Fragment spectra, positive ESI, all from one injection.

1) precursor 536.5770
strong (>30%): 284.2954 [C18H38NO+] 536.5772 [C36H74NO+ (precursor)]
medium (5-30%): 88.0755 [C4H10NO+] 102.0919 [C5H12NO+] 285.2980
weak (<5%): 83.0863 85.1016 [C6H13+] 116.1078 [C6H14NO+] 282.2804 [C18H36NO+] 326.3434
Result: [M+H]+ of C36H73NO; a weak lead is N-octadecyloctadecanamide, CCCCCCCCCCCCCCCCCCNC(=O)CCCCCCCCCCCCCCCCC or something close to it. Likely class: Fatty Acyls. Observed at 475 s.
Possible structures for C36H73NO [M+H]+ (probability): N-octadecyloctadecanamide, CCCCCCCCCCCCCCCCCCNC(=O)CCCCCCCCCCCCCCCCC (0.51) | CCCCCCCCCCCCCCCCCCNC(=O)CCCCCCCCCCCCCCC(C)C (in silico) (0.03) | none of these (0.46)

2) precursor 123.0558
strong (>30%): 80.0489 [C5H6N+ loss of HNCO] 123.0549 [C6H7N2O+ (precursor)]
medium (5-30%): 78.0355 [C5H4N+ loss of CH3NO] 83.0599 84.0654 96.0453 [C5H6NO+ loss of HCN] 105.0720 110.9450
weak (<5%): 95.0599 [C5H7N2+ loss of CO]
Result: [M+H]+ of C6H6N2O, probably Nicotinamide, NC(=O)c1cccnc1. Likely class: Pyridines and derivatives. Observed at 475 s.
Possible structures for C6H6N2O [M+H]+ (probability): Nicotinamide, NC(=O)c1cccnc1 (0.87) | none of these (0.13)

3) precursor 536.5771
strong (>30%): 536.5774 [C36H74NO+ (precursor)]
medium (5-30%): 88.0761 [C4H10NO+] 284.2958 [C18H38NO+]
weak (<5%): 85.1013 [C6H13+] 95.0856 [C7H11+] 102.0913 [C5H12NO+] 116.1064 [C6H14NO+] 144.1376 282.2802 [C18H36NO+] 285.2995
Result: [M+H]+ of C36H73NO; a weak lead is N-octadecyloctadecanamide, CCCCCCCCCCCCCCCCCCNC(=O)CCCCCCCCCCCCCCCCC or something close to it. Likely class: Fatty Acyls. Observed at 476 s.
Possible structures for C36H73NO [M+H]+ (probability): N-octadecyloctadecanamide, CCCCCCCCCCCCCCCCCCNC(=O)CCCCCCCCCCCCCCCCC (0.52) | CCCCCCCCCCCCCCCCCCNC(=O)CCCCCCCCCCCCCCC(C)C (in silico) (0.03) | none of these (0.45)

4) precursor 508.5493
strong (>30%): 508.5473 [C34H70NO+ (precursor)]
medium (5-30%): 88.0765 [C4H10NO+] 102.0924 [C5H12NO+] 256.2661 [C16H34NO+] 257.2692 284.2968 [C18H38NO+]
weak (<5%): 81.0711 [C6H9+] 158.1554 [C9H20NO+] 285.3048 506.5291
Result: C34H70NO+; most likely C34H69NO as [M+H]+. No structure assigned. This scan alone may not settle the call. Observed at 476 s.
Possible structures for C34H69NO [M+H]+ (probability): N-octadecylhexadecanamide, CCCCCCCCCCCCCCCCCCNC(=O)CCCCCCCCCCCCCCC (0.35) | N-hexadecyloctadecanamide, CCCCCCCCCCCCCCCCCC(=O)NCCCCCCCCCCCCCCCC (0.07) | none of these (0.58)

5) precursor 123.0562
strong (>30%): 80.0497 [C5H6N+ loss of HNCO] 83.0604 123.0547 [C6H7N2O+ (precursor)]
medium (5-30%): 96.0433 105.0672 107.0598
Result: [M+H]+ of C6H6N2O; a weak lead is Isonicotinamide, NC(=O)c1ccncc1 or something close to it. Observed at 476 s.
Possible structures for C6H6N2O [M+H]+ (probability): Nicotinamide, NC(=O)c1cccnc1 (0.30) | Isonicotinamide, NC(=O)c1ccncc1 (0.19) | none of these (0.51)

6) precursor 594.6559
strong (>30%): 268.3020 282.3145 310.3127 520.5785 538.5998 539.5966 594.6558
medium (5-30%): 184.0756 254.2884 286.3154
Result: Unknown. Observed at 477 s.

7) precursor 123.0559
strong (>30%): 80.0495 [C5H6N+ loss of HNCO] 123.0559 [C6H7N2O+ (precursor)]
medium (5-30%): 78.0357 79.0525 83.0605 84.0444 [C4H6NO+ loss of C2HN] 96.0427 105.0738 107.0740
weak (<5%): 120.0781
Result: [M+H]+ of C6H6N2O, probably Nicotinamide, NC(=O)c1cccnc1. Likely class: Pyridines and derivatives. Observed at 477 s.
Possible structures for C6H6N2O [M+H]+ (probability): Nicotinamide, NC(=O)c1cccnc1 (0.86) | Isonicotinamide, NC(=O)c1ccncc1 (0.06) | none of these (0.08)

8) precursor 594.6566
strong (>30%): 254.2862 [C17H36N+] 268.2999 [C18H38N+] 282.3181 [C19H40N+] 296.3336 [C20H42N+] 310.3119 492.5535 [C34H70N+] 520.5740 538.5933 [C36H76NO+ loss of C4H8] 539.5892 594.6553 [C40H84NO+ (precursor)]
Result: Composition C40H84NO+; not identified further. This scan alone may not settle the call. Observed at 478 s.

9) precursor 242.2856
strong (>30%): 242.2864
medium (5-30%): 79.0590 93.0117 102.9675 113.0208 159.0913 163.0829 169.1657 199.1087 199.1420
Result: Composition C16H36N+; not identified further. This scan alone may not settle the call. Observed at 478 s.

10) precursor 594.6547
strong (>30%): 254.2862 [C17H36N+] 268.3000 [C18H38N+] 282.3172 [C19H40N+] 310.3127 538.5920 [C36H76NO+ loss of C4H8]
medium (5-30%): 283.3212 436.4963 464.5189 [C32H66N+] 539.6007 594.6469
Result: Best ion formula, uncertain: C40H84NO+. Observed at 479 s.

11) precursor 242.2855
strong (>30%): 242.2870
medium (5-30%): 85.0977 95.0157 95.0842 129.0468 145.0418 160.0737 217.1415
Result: Best ion formula, uncertain: C16H36N+. This scan alone may not settle the call. Observed at 480 s.

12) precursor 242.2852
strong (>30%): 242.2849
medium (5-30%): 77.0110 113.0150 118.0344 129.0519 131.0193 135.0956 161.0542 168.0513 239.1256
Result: Best ion formula, uncertain: C16H36N+. This scan alone may not settle the call. Observed at 488 s.

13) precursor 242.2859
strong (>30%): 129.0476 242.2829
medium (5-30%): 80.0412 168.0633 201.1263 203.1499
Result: Best ion formula, uncertain: C16H36N+. Observed at 489 s.

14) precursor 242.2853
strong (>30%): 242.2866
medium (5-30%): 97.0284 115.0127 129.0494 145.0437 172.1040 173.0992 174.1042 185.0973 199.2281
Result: Best ion formula, uncertain: C16H36N+. Observed at 490 s.

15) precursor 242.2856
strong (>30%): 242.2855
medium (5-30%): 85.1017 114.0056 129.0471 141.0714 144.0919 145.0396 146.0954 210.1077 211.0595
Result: Best ion formula, uncertain: C16H36N+. Observed at 492 s.

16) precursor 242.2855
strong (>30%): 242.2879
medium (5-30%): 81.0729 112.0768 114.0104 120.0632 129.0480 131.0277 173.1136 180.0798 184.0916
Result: Unknown. Observed at 495 s.

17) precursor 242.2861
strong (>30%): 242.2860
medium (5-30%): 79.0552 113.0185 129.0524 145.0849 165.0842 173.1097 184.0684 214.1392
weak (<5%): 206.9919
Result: Composition C16H36N+; not identified further. This scan alone may not settle the call. Observed at 499 s.

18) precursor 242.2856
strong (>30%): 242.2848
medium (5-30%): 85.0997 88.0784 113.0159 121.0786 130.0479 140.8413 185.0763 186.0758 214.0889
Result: Best ion formula, uncertain: C16H36N+. This scan alone may not settle the call. Observed at 500 s.

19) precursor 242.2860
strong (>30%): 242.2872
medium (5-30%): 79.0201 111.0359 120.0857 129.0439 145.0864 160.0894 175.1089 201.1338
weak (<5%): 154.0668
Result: Best ion formula, uncertain: C16H36N+. This scan alone may not settle the call. Observed at 502 s.

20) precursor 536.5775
strong (>30%): 536.5780 [C36H74NO+ (precursor)]
medium (5-30%): 88.0779 254.2842 [C17H36N+] 282.2783 [C18H36NO+] 284.2956 [C18H38NO+]
weak (<5%): 102.0905 [C5H12NO+] 146.0577 282.3230 285.3030 493.5500
Result: [M+H]+ of C36H73NO; a weak lead is N-octadecyloctadecanamide, CCCCCCCCCCCCCCCCCCNC(=O)CCCCCCCCCCCCCCCCC or something close to it. Likely class: Fatty Acyls. Observed at 503 s.
Possible structures for C36H73NO [M+H]+ (probability): N-octadecyloctadecanamide, CCCCCCCCCCCCCCCCCCNC(=O)CCCCCCCCCCCCCCCCC (0.68) | none of these (0.32)

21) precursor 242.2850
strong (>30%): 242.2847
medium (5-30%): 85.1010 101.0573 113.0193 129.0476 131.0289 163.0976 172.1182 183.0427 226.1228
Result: Best ion formula, uncertain: C16H36N+. Observed at 505 s.

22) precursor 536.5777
strong (>30%): 536.5768 [C36H74NO+ (precursor)]
medium (5-30%): 88.0762 [C4H10NO+] 254.2860 [C17H36N+] 282.2798 [C18H36NO+] 282.3168 [C19H40N+] 284.2974 [C18H38NO+] 285.2992
weak (<5%): 83.0850 [C6H11+] 124.0865 492.5552 [C34H70N+ loss of C2H4O]
Result: C36H74NO+; most likely C36H73NO as [M+H]+. No structure assigned. Likely class: Fatty Acyls. Observed at 505 s.
Possible structures for C36H73NO [M+H]+ (probability): N-octadecyloctadecanamide, CCCCCCCCCCCCCCCCCCNC(=O)CCCCCCCCCCCCCCCCC (0.38) | 16-methyl-N-(16-methylheptadecyl)heptadecanamide, CC(C)CCCCCCCCCCCCCCCNC(=O)CCCCCCCCCCCCCCC(C)C (0.04) | none of these (0.58)

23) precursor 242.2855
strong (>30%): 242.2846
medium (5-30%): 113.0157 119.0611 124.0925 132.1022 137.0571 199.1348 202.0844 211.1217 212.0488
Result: Best ion formula, uncertain: C16H36N+. This scan alone may not settle the call. Observed at 506 s.

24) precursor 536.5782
strong (>30%): 536.5779 [C36H74NO+ (precursor)]
medium (5-30%): 88.0742 102.0906 [C5H12NO+] 254.2847 [C17H36N+] 282.2813 [C18H36NO+] 284.2946 [C18H38NO+] 285.3010 492.5567
weak (<5%): 326.3463 534.5558
Result: C36H74NO+; most likely C36H73NO as [M+H]+. No structure assigned. Likely class: Fatty Acyls. This scan alone may not settle the call. Observed at 506 s.
Possible structures for C36H73NO [M+H]+ (probability): N-octadecyloctadecanamide, CCCCCCCCCCCCCCCCCCNC(=O)CCCCCCCCCCCCCCCCC (0.46) | CCCCCCCCCCCCCCCCCCNC(=O)CCCCCCCCCCCCCCC(C)C (in silico) (0.03) | none of these (0.51)

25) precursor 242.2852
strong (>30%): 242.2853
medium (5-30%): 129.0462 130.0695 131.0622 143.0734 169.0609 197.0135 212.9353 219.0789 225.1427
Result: Best ion formula, uncertain: C16H36N+. Observed at 507 s.

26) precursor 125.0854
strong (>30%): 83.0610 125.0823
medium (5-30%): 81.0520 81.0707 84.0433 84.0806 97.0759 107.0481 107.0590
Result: Fragments with one fitting formula: 81.0707 C6H9+. Observed at 509 s.

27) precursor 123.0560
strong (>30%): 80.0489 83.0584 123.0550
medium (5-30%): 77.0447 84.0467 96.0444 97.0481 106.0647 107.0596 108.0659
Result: Composition C6H7N2O+; not identified further. This scan alone may not settle the call. Observed at 510 s.

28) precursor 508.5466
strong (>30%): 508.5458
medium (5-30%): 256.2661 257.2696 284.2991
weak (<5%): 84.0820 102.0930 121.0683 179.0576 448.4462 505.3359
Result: Best ion formula, uncertain: C34H70NO+. Observed at 510 s.

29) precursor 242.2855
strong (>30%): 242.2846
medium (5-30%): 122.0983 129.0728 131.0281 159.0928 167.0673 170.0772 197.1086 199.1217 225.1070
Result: Best ion formula, uncertain: C16H36N+. This scan alone may not settle the call. Observed at 511 s.

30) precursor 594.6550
strong (>30%): 254.2885 268.3015 [C18H38N+] 282.3151 [C19H40N+] 520.5795 [C36H74N+ loss of C4H10O] 538.5957 [C36H76NO+ loss of C4H8]
medium (5-30%): 283.3212 296.3325 [C20H42N+] 465.5215 492.5550 [C34H70N+] 594.6633 [C40H84NO+ (precursor)]
Result: Best ion formula, uncertain: C40H84NO+. Observed at 513 s.
Possible structures for C40H84NO [M]+ (probability): 2-hydroxypropyl-methyl-dioctadecylazanium, CCCCCCCCCCCCCCCCCC[N+](C)(CCCCCCCCCCCCCCCCCC)CC(C)O (0.15) | none of these (0.85)

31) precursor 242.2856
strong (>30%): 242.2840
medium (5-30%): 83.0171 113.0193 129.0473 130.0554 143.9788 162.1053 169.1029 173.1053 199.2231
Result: Best ion formula, uncertain: C16H36N+. This scan alone may not settle the call. Observed at 519 s.

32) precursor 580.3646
strong (>30%): 86.0965 [C5H12N+] 184.0755
medium (5-30%): 87.1010 98.9854 [H4O4P+] 104.1075 [C5H14NO+] 125.0002
weak (<5%): 185.0777 254.2863 [C17H36N+] 282.2791 [C18H36NO+] 397.2990
Result: C28H55NO9P+; most likely C28H54NO9P as [M+H]+. No structure assigned. Likely class: Glycerophospholipids. This scan alone may not settle the call. Observed at 524 s.

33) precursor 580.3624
strong (>30%): 86.0966 [C5H12N+] 125.0001 184.0750
medium (5-30%): 185.0791 580.3593 [C28H55NO9P+ (precursor)]
weak (<5%): 87.0996 95.0838 98.9866 104.1082 126.0072
Result: C28H55NO9P+; most likely C28H54NO9P as [M+H]+. No structure assigned. Likely class: Glycerophospholipids. Observed at 526 s.

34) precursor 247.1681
strong (>30%): 124.0877 [C6H10N3+]
medium (5-30%): 83.0589 125.0908 148.0897 149.0895 189.1171
weak (<5%): 84.0430 107.0597 131.0629
Result: Composition C12H19N6+; not identified further. This scan alone may not settle the call. Observed at 526 s.

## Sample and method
Organism: Mus musculus
Acquired on: maXis
Preparation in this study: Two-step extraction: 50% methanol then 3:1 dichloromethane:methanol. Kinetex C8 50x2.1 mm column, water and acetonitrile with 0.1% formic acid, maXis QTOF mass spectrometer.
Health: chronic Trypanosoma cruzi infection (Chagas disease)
Material: heart tissue
Study: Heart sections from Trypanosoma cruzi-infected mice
